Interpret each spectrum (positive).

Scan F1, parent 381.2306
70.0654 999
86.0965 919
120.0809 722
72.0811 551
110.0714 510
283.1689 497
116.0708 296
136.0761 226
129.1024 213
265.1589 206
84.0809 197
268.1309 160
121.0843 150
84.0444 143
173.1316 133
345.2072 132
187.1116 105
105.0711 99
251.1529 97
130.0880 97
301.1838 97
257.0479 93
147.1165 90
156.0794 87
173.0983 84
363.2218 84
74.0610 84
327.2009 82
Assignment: Ranked ion formulas (unconfirmed): C21H34ClN2O2+ (80% of fragment height); C20H34N2O3P+ (83% of fragment height). Low-mass fragments fit 147.1165 C11H15+, 120.0809 C8H10N+, 116.0708 C5H10NO2+, 86.0965 C5H12N+, 84.0809 C5H10N+, 84.0444 C4H6NO+, 74.0610 C3H8NO+, 72.0811 C4H10N+, 70.0654 C4H8N+. Elutes at 2.2 min.

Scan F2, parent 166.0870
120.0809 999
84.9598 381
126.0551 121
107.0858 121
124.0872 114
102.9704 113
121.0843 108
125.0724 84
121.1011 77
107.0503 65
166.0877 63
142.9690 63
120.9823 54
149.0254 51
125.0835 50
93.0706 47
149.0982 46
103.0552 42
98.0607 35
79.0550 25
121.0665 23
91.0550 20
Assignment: Likely formula C9H11NO2 ([M+H]+, ion C9H12NO2+). Confidence 0.90. Elutes at 3.2 min.
Peak formulas, by exact mass: 166.0877 precursor; 126.0551 C6H8NO2+ (C3H4 lost); 120.0809 C8H10N+ (CH2O2 lost); 107.0858 C8H11+ (CHNO2 lost); 107.0503 C7H7O+ (C2H5NO lost); 103.0552 C8H7+ (CH5NO2 lost); 93.0706 C7H9+ (C2H3NO2 lost)
Candidates, with the chance of each: Cinnamic acid, O=C(O)C=Cc1ccccc1 as [M+NH4]+: 0.10; Phenylalanine, NC(Cc1ccccc1)C(=O)O as [M+H]+: 0.04; something else: 0.86

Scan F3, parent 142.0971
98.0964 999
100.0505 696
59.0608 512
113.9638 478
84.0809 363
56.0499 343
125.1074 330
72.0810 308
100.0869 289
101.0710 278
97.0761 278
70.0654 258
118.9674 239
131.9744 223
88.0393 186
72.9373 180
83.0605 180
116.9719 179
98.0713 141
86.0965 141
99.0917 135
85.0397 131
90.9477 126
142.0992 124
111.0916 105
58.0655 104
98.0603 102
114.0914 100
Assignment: Ion formula C6H12N3O+; adduct and structure open. Confidence 0.98. Elutes at 7.6 min.
Peak formulas, by exact mass: 101.0710 C4H9N2O+ (C2H3N lost); 100.0869 C4H10N3+ (C2H2O lost); 100.0505 C3H6N3O+ (C3H6 lost); 99.0917 C5H11N2+ (HNCO lost); 98.0713 C4H8N3+ (C2H4O lost); 98.0603 C5H8NO+ (CH4N2 lost); 97.0761 C5H9N2+ (CH3NO lost); 86.0965 C5H12N+ (CN2O lost); 85.0397 C3H5N2O+ (C3H7N lost); 84.0809 C5H10N+ (CH2N2O lost); 83.0605 C4H7N2+ (C2H5NO lost); 72.0810 C4H10N+ (C2H2N2O lost); 70.0654 C4H8N+ (C2H4N2O lost); 59.0608 C2H7N2+ (C4H5NO lost); 58.0655 C3H8N+ (C3H4N2O lost); 56.0499 C3H6N+ (C3H6N2O lost)

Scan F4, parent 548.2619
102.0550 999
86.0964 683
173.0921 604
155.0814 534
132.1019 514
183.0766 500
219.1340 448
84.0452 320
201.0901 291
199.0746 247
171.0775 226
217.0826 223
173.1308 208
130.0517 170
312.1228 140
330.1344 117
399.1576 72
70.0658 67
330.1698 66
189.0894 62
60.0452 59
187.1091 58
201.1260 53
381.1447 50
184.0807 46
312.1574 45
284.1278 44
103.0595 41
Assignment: Low-mass fragments fit 102.0550 C4H8NO2+, 86.0964 C5H12N+, 84.0452 C4H6NO+, 70.0658 C4H8N+, 60.0452 C2H6NO+. Elutes at 1.4 min.

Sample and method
Organism: Mus musculus
MS platform: Q-Exactive
Preparation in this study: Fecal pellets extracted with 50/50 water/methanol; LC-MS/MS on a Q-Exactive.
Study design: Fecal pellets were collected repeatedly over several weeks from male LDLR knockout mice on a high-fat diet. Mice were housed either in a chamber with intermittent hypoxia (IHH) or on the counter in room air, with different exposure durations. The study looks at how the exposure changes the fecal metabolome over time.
Genotype: LDLR knockout
Dose: 8 weeks
Time: collection 14
Setting: In chamber
Extract: 50/50 water/methanol
Cage: 2
Material: feces
Treatment: intermittent hypoxia (IHH)
Latitude and longitude as deposited: 32.84 N, 117.26 W
Medium: high-fat diet
Project: Mouse Fecal Metabolites
